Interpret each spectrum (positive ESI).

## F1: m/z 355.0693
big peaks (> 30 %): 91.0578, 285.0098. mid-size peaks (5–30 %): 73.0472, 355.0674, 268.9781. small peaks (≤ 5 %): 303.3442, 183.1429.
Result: Likely siloxane background ion. Observed at 31 s.

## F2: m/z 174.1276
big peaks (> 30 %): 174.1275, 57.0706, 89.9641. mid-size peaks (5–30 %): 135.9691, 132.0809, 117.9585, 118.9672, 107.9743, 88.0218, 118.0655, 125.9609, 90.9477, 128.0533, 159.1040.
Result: Likely formula C12H15N ([M+H]+, ion C12H16N+). Observed at 31 s.

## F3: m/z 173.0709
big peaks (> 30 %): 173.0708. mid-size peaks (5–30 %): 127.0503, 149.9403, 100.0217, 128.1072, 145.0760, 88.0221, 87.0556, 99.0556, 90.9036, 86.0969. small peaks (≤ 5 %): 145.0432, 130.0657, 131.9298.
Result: Mass differences fit CO to 145.0760, HNCO to 130.0657. Low-mass fragments fit 145.0760 C9H9N2+. Observed at 33 s.

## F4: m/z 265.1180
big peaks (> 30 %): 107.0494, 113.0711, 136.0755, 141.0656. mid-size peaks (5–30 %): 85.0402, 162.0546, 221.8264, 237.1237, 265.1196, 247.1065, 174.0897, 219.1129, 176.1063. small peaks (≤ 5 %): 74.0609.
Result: Tentatively CC(O)C1NC(=O)C(Cc2ccc(O)cc2)NC1=O or a related isomer (C13H16N2O4, [M+H]+). Likely class: Carboxylic acids and derivatives. Observed at 34 s.
Assigned peaks: 74.0609: C3H8NO+ (loss of C10H9NO3); 85.0402: C3H5N2O+ (loss of C10H12O3); 107.0494: C7H7O+ (loss of C6H10N2O3); 113.0711: C5H9N2O+ (loss of C8H8O3); 136.0755: C8H10NO+ (loss of C5H7NO3); 141.0656: C6H9N2O2+ (loss of C7H8O2); 162.0546: C9H8NO2+ (loss of C4H9NO2); 176.1063: C11H14NO+ (loss of C2H3NO3); 219.1129: C12H15N2O2+ (loss of CH2O2); 237.1237: C12H17N2O3+ (loss of CO); 265.1196: C13H17N2O4+ (precursor)
Chance of each structure for C13H16N2O4 [M+H]+: 0.60 CC(O)C1NC(=O)C(Cc2ccc(O)cc2)NC1=O; 0.04 O=C1NC(Cc2ccc(O)cc2)C(=O)NC1CCO (in silico); 0.36 other

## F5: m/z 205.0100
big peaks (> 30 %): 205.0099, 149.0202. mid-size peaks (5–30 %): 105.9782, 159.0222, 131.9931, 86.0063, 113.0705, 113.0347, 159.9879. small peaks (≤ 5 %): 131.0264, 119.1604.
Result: Tentatively 3,4-dithia-7,9-diazabicyclo[4.2.2]decane-8,10-dione, O=C1NC2CSSCC1NC2=O or a related isomer (C6H8N2O2S2, [M+H]+). Observed at 34 s.
Assigned peaks: 86.0063: C3H4NS+ (loss of C3H5NO2S); 105.9782: C2H4NS2+ (loss of C4H5NO2); 113.0347: C4H5N2O2+ (loss of C2H4S2); 113.0705: C5H9N2O+ (loss of COS2); 131.9931: C4H6NS2+ (loss of C2H3NO2); 149.0202: C4H9N2S2+ (loss of C2O2); 159.0222: C5H7N2O2S+ (loss of CH2S); 159.9879: C5H6NOS2+ (loss of CH3NO); 205.0099: C6H9N2O2S2+ (precursor)
Chance of each structure for C6H8N2O2S2 [M+H]+: 0.53 3,4-dithia-7,9-diazabicyclo[4.2.2]decane-8,10-dione, O=C1NC2CSSCC1NC2=O; 0.47 other

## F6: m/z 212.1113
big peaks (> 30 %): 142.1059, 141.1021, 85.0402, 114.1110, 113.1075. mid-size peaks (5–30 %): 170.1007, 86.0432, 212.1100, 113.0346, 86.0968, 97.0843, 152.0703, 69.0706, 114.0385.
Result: Best ion formula, uncertain: C10H15N2O3+. What was isolated is the M+1 isotope of that ion. Observed at 36 s.

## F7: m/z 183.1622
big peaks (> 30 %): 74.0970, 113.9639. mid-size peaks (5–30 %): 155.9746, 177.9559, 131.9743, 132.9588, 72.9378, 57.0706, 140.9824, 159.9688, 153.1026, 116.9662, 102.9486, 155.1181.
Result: Unknown. Observed at 36 s.

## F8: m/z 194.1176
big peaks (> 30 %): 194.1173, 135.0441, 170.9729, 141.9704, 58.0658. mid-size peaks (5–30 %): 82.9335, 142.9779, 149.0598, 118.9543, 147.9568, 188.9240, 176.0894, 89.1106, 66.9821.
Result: Likely formula C11H15NO2 ([M+H]+, ion C11H16NO2+). This scan alone may not settle the call. Observed at 36 s.
Assigned peaks: 58.0658: C3H8N+ (loss of C8H8O2); 135.0441: C8H7O2+ (loss of C3H9N); 149.0598: C9H9O2+ (loss of C2H7N); 194.1173: C11H16NO2+ (precursor)

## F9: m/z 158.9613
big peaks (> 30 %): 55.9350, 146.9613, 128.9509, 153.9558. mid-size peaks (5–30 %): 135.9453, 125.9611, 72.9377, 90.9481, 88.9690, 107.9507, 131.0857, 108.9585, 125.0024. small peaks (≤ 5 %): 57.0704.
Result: Likely inorganic or metal-containing ion. Observed at 38 s.

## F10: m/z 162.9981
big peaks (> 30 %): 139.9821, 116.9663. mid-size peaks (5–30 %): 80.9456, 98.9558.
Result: Likely inorganic or metal-containing ion. Observed at 45 s.

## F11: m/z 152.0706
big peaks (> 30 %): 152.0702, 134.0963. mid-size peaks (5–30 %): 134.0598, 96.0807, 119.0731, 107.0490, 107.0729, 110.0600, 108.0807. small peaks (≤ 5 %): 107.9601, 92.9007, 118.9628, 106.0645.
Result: Likely formula C8H9NO2 ([M+H]+, ion C8H10NO2+). Observed at 49 s.
Assigned peaks: 96.0807: C6H10N+ (loss of C2O2); 106.0645: C7H8N+ (loss of CH2O2); 107.0490: C7H7O+ (loss of CH3NO); 107.0729: C7H9N+•; 108.0807: C7H10N+ (loss of CO2); 110.0600: C6H8NO+ (loss of C2H2O); 134.0598: C8H8NO+ (loss of H2O); 152.0702: C8H10NO2+ (precursor)

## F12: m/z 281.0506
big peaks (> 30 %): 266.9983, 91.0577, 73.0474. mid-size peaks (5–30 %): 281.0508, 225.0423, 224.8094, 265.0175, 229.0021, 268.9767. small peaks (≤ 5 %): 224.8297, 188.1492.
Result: Likely siloxane background ion. Observed at 53 s.

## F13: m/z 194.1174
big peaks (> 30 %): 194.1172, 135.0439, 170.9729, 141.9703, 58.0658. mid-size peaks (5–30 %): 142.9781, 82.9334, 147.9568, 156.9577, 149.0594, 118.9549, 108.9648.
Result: The ion is C11H16NO2+. This scan alone may not settle the call. Observed at 57 s.

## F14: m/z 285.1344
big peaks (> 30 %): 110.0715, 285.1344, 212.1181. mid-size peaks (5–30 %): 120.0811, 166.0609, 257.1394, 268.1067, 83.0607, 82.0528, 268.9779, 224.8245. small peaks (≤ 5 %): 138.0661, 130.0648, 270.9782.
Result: [M+H]+ of C15H16N4O2; probably CYCLO(-HIS-PHE), O=C1NC(Cc2cnc[nH]2)C(=O)NC1Cc1ccccc1 or a near isomer. Observed at 62 s.
Assigned peaks: 83.0607: C4H7N2+; 110.0715: C5H8N3+ (loss of C10H9NO2); 120.0811: C8H10N+ (loss of C7H7N3O2); 138.0661: C6H8N3O+ (loss of C9H9NO); 166.0609: C7H8N3O2+ (loss of C8H9N); 212.1181: C13H14N3+ (loss of C2H3NO2); 257.1394: C14H17N4O+ (loss of CO); 285.1344: C15H17N4O2+ (precursor)
Chance of each structure: 0.71 CYCLO(-HIS-PHE), O=C1NC(Cc2cnc[nH]2)C(=O)NC1Cc1ccccc1 as [M+H]+; 0.09 Phe-his, NC(Cc1ccccc1)C(=O)NC(Cc1cnc[nH]1)C(=O)O as [M+H-H2O]+; 0.20 other

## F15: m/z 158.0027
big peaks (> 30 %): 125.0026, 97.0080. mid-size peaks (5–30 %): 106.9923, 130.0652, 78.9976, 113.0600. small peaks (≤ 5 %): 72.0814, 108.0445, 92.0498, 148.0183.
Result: Not annotated. Observed at 68 s.

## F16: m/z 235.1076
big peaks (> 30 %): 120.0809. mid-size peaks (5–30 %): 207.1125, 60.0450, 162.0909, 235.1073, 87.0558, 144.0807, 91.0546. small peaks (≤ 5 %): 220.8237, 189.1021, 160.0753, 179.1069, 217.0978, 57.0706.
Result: Tentatively CYCLO(-PHE-SER), O=C1NC(Cc2ccccc2)C(=O)NC1CO or a related isomer (C12H14N2O3, [M+H]+). Observed at 71 s.
Assigned peaks: 60.0450: C2H6NO+ (loss of C10H9NO2); 87.0558: C3H7N2O+ (loss of C9H8O2); 91.0546: C7H7+ (loss of C5H8N2O3); 120.0809: C8H10N+ (loss of C4H5NO3); 144.0807: C10H10N+ (loss of C2H5NO3); 162.0909: C10H12NO+ (loss of C2H3NO2); 189.1021: C11H13N2O+ (loss of CH2O2); 207.1125: C11H15N2O2+ (loss of CO); 235.1073: C12H15N2O3+ (precursor)
Chance of each structure: 0.62 CYCLO(-PHE-SER), O=C1NC(Cc2ccccc2)C(=O)NC1CO as [M+H]+; 0.06 Ser-phe, NC(CO)C(=O)NC(Cc1ccccc1)C(=O)O as [M+H-H2O]+; 0.32 other

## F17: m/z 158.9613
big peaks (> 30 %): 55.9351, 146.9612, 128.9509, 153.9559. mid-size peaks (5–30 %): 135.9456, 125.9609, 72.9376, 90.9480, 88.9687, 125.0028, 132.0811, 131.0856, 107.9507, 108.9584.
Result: Likely inorganic or metal-containing ion. Observed at 73 s.

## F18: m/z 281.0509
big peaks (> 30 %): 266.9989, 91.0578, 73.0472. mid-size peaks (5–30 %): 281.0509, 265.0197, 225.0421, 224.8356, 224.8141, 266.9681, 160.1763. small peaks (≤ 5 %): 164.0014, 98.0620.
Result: Likely siloxane background ion. Observed at 74 s.

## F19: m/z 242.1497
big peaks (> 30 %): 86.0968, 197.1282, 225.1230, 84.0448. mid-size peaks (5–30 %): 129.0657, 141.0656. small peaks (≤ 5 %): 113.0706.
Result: Tentatively CC(C)CC1NC(=O)C(CCC(N)=O)NC1=O or a related isomer (C11H19N3O3, [M+H]+). Observed at 76 s.
Assigned peaks: 84.0448: C4H6NO+ (loss of C7H14N2O2); 86.0968: C5H12N+ (loss of C6H8N2O3); 129.0657: C5H9N2O2+ (loss of C6H11NO); 141.0656: C6H9N2O2+ (loss of C5H11NO); 197.1282: C10H17N2O2+ (loss of CH3NO); 225.1230: C11H17N2O3+ (loss of NH3)
Chance of each structure for C11H19N3O3 [M+H]+: 0.64 CC(C)CC1NC(=O)C(CCC(N)=O)NC1=O; 0.03 3-(5-butan-2-yl-3,6-dioxopiperazin-2-yl)propanamide, CCC(C)C1NC(=O)C(CCC(N)=O)NC1=O (in silico); 0.33 other

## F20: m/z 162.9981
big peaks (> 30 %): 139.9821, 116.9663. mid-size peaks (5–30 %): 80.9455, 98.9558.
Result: Likely inorganic or metal-containing ion. Observed at 76 s.

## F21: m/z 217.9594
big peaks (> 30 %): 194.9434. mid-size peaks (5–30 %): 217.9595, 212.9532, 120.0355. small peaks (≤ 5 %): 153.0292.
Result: Likely inorganic or metal-containing ion. Observed at 79 s.

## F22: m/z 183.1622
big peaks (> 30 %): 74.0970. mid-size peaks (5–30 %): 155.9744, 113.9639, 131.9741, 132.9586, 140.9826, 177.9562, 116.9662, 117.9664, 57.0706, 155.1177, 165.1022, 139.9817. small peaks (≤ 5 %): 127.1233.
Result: Unknown. Observed at 79 s.

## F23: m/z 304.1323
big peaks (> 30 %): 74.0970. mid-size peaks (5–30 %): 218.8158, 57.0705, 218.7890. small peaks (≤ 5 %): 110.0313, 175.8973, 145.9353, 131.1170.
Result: Best ion formula, uncertain: C12H22N3O4S+. Observed at 85 s.
Assigned peaks: 57.0705: C4H9+; 74.0970: C4H12N+
Chance of each structure for C12H18N2O4S [M+NH4]+: 0.28 4-Hydroxytolbutamide, CCCCNC(=O)NS(=O)(=O)c1ccc(CO)cc1; 0.72 other

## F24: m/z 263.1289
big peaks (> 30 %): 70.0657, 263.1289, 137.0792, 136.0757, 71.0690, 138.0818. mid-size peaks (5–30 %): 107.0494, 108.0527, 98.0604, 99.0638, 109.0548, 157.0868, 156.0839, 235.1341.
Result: Low-mass fragments fit 107.0494 C7H7O+, 98.0604 C5H8NO+. Observed at 87 s.

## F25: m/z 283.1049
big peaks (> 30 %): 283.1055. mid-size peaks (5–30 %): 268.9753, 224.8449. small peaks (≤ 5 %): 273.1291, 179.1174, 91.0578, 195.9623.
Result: The ion is C14H16N2NaO3+. This ion alone may not settle the call. Observed at 91 s.

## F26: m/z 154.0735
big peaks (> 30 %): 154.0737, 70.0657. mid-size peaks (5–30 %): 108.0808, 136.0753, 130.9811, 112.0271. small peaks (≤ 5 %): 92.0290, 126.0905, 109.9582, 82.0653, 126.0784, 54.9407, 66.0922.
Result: Mass differences fit C3H6 to 112.0271. Low-mass fragments fit 108.0808 C7H10N+, 82.0653 C5H8N+. Observed at 92 s.

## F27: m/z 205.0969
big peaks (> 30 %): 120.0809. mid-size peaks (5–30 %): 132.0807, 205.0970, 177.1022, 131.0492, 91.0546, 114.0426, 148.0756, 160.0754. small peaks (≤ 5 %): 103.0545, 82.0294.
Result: Tentatively O=C1CNC(=O)C(Cc2ccccc2)N1 or a related isomer (C11H12N2O2, [M+H]+). Likely class: Carboxylic acids and derivatives. Observed at 93 s.
Assigned peaks: 91.0546: C7H7+ (loss of C4H6N2O2); 103.0545: C8H7+ (loss of C3H6N2O2); 120.0809: C8H10N+ (loss of C3H3NO2); 131.0492: C9H7O+ (loss of C2H6N2O); 132.0807: C9H10N+ (loss of C2H3NO2); 148.0756: C9H10NO+ (loss of C2H3NO); 160.0754: C10H10NO+ (loss of CH3NO); 177.1022: C10H13N2O+ (loss of CO); 205.0970: C11H13N2O2+ (precursor)
Chance of each structure for C11H12N2O2 [M+H]+: 0.58 O=C1CNC(=O)C(Cc2ccccc2)N1; 0.42 other

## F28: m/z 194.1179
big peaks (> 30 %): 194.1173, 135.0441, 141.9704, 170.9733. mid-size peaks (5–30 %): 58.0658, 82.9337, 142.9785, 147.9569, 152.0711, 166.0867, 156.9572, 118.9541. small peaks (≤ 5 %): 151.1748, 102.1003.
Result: The ion is C11H16NO2+. This scan alone may not settle the call. Observed at 100 s.

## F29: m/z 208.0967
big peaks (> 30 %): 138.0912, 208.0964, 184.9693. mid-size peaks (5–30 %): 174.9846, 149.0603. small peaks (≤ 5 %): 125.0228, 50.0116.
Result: Likely formula C11H13NO3 ([M+H]+, ion C11H14NO3+). This scan alone may not settle the call. Observed at 103 s.
Assigned peaks: 138.0912: C8H12NO+ (loss of C3H2O2); 149.0603: C9H9O2+ (loss of C2H5NO); 208.0964: C11H14NO3+ (precursor)

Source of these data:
Sample origin: Bacillus subtilis
Instrument: Q Exactive HF
Preparation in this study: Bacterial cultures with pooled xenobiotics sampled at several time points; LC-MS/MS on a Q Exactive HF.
Sample metadata: method: Q Exactive HF; time: time point 2
Project: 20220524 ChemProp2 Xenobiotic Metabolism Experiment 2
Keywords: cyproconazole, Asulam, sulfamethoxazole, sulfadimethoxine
